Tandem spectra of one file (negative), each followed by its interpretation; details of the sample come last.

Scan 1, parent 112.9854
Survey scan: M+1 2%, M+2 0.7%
strong (>30%): 68.9955 [CF3-]
weak (<5%): 50.9790 57.0006 65.0724 84.9904 90.1113 104.9332
ID: Ion formula probably C2F3O2-. Class: Carboxylic acids and derivatives. (p = 0.62). It comes off at 2.1 min. CE 35.
Candidates for C2HF3O2 [M-H]-, with the chance of each: Trifluoroacetic acid, O=C(O)C(F)(F)F (0.50); other (0.50)

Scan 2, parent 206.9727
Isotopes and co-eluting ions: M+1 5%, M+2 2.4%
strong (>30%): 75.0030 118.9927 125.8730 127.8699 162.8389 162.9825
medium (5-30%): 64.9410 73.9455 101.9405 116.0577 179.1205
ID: Likely inorganic or metal-containing ion. (p = 0.80). It comes off at 2.1 min. CE 35.

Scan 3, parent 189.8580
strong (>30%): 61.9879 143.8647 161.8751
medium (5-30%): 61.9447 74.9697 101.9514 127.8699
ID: Likely inorganic or metal-containing ion. (p = 0.80). It comes off at 2.1 min. CE 35.

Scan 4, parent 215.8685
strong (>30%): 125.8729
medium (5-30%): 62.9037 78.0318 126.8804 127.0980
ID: Likely inorganic or metal-containing ion. (p = 0.65). It comes off at 2.1 min. CE 35.

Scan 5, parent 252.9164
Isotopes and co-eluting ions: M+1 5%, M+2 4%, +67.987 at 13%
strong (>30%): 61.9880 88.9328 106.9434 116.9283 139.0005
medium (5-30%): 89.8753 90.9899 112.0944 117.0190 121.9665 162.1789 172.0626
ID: Likely inorganic or metal-containing ion. This scan alone may not settle the call. (p = 0.78). It comes off at 2.1 min. CE 35.

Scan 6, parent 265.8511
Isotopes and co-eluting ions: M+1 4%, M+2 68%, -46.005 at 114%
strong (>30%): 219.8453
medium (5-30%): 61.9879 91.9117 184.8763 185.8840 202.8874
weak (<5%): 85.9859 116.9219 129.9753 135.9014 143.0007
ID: Likely inorganic or metal-containing ion. (p = 0.80). It comes off at 2.1 min. CE 35.

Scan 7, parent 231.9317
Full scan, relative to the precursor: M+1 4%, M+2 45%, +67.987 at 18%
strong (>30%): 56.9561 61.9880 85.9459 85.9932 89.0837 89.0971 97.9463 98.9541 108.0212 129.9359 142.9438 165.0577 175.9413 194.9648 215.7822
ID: Likely inorganic or metal-containing ion. (p = 0.65). It comes off at 2.1 min. CE 35.

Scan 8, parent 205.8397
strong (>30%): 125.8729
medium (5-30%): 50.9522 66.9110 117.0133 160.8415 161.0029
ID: Likely inorganic or metal-containing ion. (p = 0.80). It comes off at 2.1 min. CE 35.

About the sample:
Species: Vibrio cholerae
Acquired on: Thermo Fusion Orbitrap
Strain: N16961 background
Material: bacterial cells
Method: rp neg
Sample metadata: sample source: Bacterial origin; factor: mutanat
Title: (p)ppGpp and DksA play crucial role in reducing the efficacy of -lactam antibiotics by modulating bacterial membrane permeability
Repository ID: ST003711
